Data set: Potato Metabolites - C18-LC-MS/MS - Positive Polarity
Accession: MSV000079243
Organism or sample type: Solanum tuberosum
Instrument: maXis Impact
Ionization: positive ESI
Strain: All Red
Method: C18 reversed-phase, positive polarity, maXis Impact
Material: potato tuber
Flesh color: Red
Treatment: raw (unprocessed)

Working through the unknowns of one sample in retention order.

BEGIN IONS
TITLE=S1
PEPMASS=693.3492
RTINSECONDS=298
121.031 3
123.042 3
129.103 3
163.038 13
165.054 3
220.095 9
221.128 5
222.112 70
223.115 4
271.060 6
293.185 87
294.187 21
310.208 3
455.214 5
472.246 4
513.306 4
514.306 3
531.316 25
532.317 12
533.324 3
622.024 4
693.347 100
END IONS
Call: [M+H]+ of C37H48N4O9, probably O=C(C=Cc1ccc(O)c(O)c1)NCCCN(CCCCNCCCNC(=O)CCc1ccc(O)c(O)c1)C(=O)CCc1ccc(O)c(O)c1. Likely class: Phenols.
Possible structures for C37H48N4O9 [M+H]+ (probability): O=C(C=Cc1ccc(O)c(O)c1)NCCCN(CCCCNCCCNC(=O)CCc1ccc(O)c(O)c1)C(=O)CCc1ccc(O)c(O)c1 0.72 | other 0.28

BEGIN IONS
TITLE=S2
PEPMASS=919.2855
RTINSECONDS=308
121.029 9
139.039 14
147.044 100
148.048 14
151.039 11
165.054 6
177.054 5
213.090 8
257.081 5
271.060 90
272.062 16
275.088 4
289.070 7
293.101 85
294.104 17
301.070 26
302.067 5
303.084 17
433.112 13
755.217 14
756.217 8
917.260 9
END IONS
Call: Assigned ions: 271.060 C15H11O5+, 147.044 C9H7O2+. Likely formula C43H50O22 ([M+H]+, ion C43H51O22+).

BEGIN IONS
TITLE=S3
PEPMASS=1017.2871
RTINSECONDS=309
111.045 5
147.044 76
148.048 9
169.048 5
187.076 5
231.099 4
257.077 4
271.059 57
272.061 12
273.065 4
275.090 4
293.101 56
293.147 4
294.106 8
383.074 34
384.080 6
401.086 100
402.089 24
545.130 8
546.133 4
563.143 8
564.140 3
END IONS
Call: Tentative composition C47H53O25+.

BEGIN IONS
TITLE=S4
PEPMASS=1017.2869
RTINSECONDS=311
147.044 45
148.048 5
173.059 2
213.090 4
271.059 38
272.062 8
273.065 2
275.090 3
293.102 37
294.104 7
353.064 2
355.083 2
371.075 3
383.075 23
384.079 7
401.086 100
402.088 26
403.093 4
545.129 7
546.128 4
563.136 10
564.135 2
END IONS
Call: Fragments: 401.086 C20H17O9+, 293.102 C15H17O6+, 271.059 C15H11O5+, 147.044 C9H7O2+. Tentative composition C47H53O25+.

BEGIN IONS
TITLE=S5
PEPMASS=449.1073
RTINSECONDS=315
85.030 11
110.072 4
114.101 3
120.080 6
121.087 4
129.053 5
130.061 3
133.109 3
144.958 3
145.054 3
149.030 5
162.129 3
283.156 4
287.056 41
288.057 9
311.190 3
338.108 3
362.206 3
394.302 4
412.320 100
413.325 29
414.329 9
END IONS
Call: Mass differences fit C6H10O5 to 287.056. The ion is C21H21O11+. Some main peaks are unassigned, so the spectrum may be mixed.

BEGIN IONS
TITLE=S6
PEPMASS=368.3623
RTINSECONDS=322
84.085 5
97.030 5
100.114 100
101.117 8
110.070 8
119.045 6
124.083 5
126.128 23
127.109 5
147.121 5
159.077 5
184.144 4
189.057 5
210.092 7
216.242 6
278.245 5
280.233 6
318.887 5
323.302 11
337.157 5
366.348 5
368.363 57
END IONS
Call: Tentative composition C22H46N3O+. A better scan would help confirm this. Some main peaks are unassigned, so the spectrum may be mixed.

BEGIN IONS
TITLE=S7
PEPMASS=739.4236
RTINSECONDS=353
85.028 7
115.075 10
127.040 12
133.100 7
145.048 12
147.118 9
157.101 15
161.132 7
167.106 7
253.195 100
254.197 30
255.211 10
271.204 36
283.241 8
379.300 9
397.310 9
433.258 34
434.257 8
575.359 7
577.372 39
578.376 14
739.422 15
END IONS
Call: Mass differences fit C6H10O5 to 577.372. Tentatively CC(CCC1(O)OC2CC3C4CC=C5CC(OC6OC(CO)C(O)C(O)C6O)CCC5(C)C4CCC3(C)C2C1C)COC1OC(CO)C(O)C(O)C1O or a related isomer (C39H64O14, [M+H-H2O]+).
Possible structures (probability): CC(CCC1(O)OC2CC3C4CC=C5CC(OC6OC(CO)C(O)C(O)C6O)CCC5(C)C4CCC3(C)C2C1C)COC1OC(CO)C(O)C(O)C1O as [M+H-H2O]+ 0.13 | Funkioside C, CC1CCC2(OC1)OC1CC3C4CC=C5CC(OC6OC(CO)C(OC7OC(CO)C(O)C(O)C7O)C(O)C6O)CCC5(C)C4CCC3(C)C1C2C as [M+H]+ 0.13 | Melongoside F, CC1CCC2(OC1)OC1CC3C4CC=C5CC(OC6OC(CO)C(O)C(O)C6OC6OC(CO)C(O)C(O)C6O)CCC5(C)C4CCC3(C)C1C2C as [M+H]+ 0.07 | CC1CCC2(OC1)OC1CC3C4CC=C5CC(OC6OC(CO)C(O)C(OC7OC(CO)C(O)C(O)C7O)C6O)CCC5(C)C4CCC3(C)C1C2C as [M+H]+ 0.04 | other 0.63

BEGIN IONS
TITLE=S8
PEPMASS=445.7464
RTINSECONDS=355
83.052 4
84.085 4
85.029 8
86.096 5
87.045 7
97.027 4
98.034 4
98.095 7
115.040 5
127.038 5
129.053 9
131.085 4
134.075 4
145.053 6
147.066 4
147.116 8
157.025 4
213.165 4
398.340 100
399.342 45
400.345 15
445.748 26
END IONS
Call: Low-mass fragments fit 87.045 C4H7O2+, 85.029 C4H5O2+. No confident formula. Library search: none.

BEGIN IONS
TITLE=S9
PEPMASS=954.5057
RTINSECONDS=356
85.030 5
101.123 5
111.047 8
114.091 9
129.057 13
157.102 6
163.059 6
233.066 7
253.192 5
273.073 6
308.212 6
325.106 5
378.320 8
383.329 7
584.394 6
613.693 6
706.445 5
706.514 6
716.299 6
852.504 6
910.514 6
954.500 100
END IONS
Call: Mass differences fit CO2 to 910.514. Likely formula C48H75NO18 ([M+H]+, ion C48H76NO18+). Likely class: Steroids and steroid derivatives. A better scan would help confirm this.

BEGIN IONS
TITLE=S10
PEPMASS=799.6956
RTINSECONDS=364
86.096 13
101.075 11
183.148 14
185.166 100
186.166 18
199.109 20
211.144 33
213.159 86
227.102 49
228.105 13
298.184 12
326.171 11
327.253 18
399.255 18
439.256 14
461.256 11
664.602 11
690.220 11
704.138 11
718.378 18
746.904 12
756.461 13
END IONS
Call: Low-mass fragments fit 86.096 C5H12N+. No confident formula. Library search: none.

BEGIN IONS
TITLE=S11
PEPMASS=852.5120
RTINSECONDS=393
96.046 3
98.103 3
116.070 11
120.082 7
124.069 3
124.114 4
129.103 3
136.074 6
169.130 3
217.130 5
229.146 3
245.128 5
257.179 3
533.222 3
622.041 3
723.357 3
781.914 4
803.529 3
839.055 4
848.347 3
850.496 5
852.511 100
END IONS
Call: Low-mass fragments fit 129.103 C6H13N2O+, 116.070 C5H10NO2+. No confident formula. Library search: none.

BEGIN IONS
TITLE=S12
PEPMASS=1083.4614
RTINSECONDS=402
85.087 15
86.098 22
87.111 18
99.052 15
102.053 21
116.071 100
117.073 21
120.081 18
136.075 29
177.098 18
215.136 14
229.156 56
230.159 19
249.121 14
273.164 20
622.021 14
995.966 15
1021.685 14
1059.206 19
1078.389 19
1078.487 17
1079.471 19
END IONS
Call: Low-mass fragments fit 120.081 C8H10N+, 116.071 C5H10NO2+. Commonly read as 120.081 (phenylalanine immonium), though other structures fit. No confident formula. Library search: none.

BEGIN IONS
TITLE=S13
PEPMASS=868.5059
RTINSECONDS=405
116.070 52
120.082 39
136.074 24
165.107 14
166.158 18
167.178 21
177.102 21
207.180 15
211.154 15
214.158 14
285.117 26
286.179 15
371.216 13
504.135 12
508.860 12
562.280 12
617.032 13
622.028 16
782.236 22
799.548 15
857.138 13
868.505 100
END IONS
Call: Low-mass fragments fit 120.082 C8H10N+, 116.070 C5H10NO2+. Commonly read as 120.082 (phenylalanine immonium), though other structures fit. No confident formula. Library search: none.

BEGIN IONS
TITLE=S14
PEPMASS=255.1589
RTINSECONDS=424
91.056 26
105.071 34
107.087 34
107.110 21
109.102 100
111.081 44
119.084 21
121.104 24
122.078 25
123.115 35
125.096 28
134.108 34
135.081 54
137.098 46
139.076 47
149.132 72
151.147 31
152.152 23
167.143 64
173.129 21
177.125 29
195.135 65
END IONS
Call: Mass differences fit C6H10O4 to 109.102. Fragments: 149.132 C11H17+, 109.102 C8H13+. Likely formula C14H22O4 ([M+H]+, ion C14H23O4+).

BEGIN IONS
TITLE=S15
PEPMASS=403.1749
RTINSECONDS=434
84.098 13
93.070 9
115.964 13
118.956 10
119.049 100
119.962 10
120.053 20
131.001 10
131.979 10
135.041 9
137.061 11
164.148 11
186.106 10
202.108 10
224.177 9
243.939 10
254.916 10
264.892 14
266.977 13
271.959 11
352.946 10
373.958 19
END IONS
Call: Tentative composition C22H27O7+. Some main peaks are unassigned, so the spectrum may be mixed.

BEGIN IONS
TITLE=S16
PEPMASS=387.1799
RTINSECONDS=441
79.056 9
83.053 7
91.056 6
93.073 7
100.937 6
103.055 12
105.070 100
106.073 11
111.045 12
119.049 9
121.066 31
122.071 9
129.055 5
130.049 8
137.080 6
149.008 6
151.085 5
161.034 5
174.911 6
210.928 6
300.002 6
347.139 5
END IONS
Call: Tentatively Cc1ccc(C2OC3COC(c4ccc(C)cc4)OC3C(C(O)CO)O2)cc1 or a related isomer (C22H26O6, [M+H]+).
Possible structures for C22H26O6 [M+H]+ (probability): Cc1ccc(C2OC3COC(c4ccc(C)cc4)OC3C(C(O)CO)O2)cc1 0.40 | Cc1ccc(C2OCC(C(O)C(O)C3COC(c4ccc(C)cc4)O3)O2)cc1 0.09 | Cc1ccc(C2OC3COC(c4ccccc4C)OC3C(C(O)CO)O2)cc1 0.05 | Cc1cccc(C2OC3COC(c4cccc(C)c4)OC3C(C(O)CO)O2)c1 0.04 | other 0.42

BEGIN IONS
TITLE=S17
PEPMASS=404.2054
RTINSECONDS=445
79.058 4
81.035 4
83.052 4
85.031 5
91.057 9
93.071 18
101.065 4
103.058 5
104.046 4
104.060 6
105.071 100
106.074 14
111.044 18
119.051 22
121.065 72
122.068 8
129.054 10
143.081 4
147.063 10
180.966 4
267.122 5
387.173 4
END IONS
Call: Tentative composition C22H30NO6+. Another ion of the same compound would help confirm this.

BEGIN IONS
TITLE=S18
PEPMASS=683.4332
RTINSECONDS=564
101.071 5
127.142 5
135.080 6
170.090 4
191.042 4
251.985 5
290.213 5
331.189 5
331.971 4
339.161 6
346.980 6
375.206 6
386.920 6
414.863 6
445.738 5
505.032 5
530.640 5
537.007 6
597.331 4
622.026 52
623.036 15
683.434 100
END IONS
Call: Tentative composition C35H64NaO11+. Another ion of the same compound would help confirm this.

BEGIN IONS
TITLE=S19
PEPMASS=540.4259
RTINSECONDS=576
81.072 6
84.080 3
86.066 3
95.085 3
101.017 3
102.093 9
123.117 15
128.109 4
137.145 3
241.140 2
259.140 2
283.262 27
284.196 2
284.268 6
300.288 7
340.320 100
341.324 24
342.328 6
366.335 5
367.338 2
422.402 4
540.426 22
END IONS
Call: Likely formula C31H57NO6 ([M+H]+, ion C31H58NO6+).
Possible structures for C31H57NO6 [M+H]+ (probability): CCCCCCCCCCCCCCCC(=O)OCCN1C(C)(C)CC(OC(=O)CCC(=O)O)CC1(C)C (in silico) 0.23 | other 0.77

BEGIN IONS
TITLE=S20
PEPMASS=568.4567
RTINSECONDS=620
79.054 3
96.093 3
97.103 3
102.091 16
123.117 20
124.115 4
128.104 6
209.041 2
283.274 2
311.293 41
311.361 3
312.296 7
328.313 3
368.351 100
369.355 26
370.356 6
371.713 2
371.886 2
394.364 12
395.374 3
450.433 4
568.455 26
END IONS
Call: Assigned ions: 368.351 C23H46NO2+, 311.293 C20H39O2+, 123.117 C9H15+, 102.091 C5H12NO+. Likely formula C33H61NO6 ([M+H]+, ion C33H62NO6+).
Possible structures for C33H61NO6 [M+H]+ (probability): CCCCCCCCCCCCCCCCCC(=O)OCCN1C(C)(C)CC(OC(=O)CCC(=O)O)CC1(C)C (in silico) 0.21 | other 0.79

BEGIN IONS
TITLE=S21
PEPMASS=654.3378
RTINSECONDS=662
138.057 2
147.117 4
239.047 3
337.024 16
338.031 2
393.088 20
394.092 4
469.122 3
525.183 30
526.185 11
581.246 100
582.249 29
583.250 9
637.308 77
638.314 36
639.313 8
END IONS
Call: No confident formula. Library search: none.

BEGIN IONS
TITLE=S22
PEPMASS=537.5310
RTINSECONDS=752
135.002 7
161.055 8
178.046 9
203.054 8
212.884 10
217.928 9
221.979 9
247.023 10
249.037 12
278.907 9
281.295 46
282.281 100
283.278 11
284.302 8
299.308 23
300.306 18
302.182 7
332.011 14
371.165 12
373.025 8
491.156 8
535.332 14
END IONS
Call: Tentative composition C34H69N2O2+. A better scan would help confirm this.

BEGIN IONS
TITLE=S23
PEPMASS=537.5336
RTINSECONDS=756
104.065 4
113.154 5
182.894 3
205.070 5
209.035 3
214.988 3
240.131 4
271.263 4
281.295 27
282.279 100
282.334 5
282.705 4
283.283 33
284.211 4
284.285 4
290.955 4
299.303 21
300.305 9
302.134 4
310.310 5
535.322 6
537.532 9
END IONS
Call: Likely formula C34H68N2O2 ([M+H]+, ion C34H69N2O2+). A better scan would help confirm this.
Possible structures for C34H68N2O2 [M+H]+ (probability): N-[2-(hexadecanoylamino)ethyl]hexadecanamide, CCCCCCCCCCCCCCCC(=O)NCCNC(=O)CCCCCCCCCCCCCCC 0.18 | 2-hexyl-N-[2-(2-hexyldecanoylamino)ethyl]decanamide, CCCCCCCCC(CCCCCC)C(=O)NCCNC(=O)C(CCCCCC)CCCCCCCC 0.03 | other 0.79

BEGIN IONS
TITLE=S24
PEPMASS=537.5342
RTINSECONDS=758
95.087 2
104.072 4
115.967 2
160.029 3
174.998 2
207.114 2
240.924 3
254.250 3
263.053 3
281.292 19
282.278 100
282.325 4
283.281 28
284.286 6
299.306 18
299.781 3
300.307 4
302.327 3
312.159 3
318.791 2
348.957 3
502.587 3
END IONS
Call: Likely formula C34H68N2O2 ([M+H]+, ion C34H69N2O2+). A better scan would help confirm this.
Possible structures for C34H68N2O2 [M+H]+ (probability): N-[2-(hexadecanoylamino)ethyl]hexadecanamide, CCCCCCCCCCCCCCCC(=O)NCCNC(=O)CCCCCCCCCCCCCCC 0.18 | 2-hexyl-N-[2-(2-hexyldecanoylamino)ethyl]decanamide, CCCCCCCCC(CCCCCC)C(=O)NCCNC(=O)C(CCCCCC)CCCCCCCC 0.03 | other 0.79
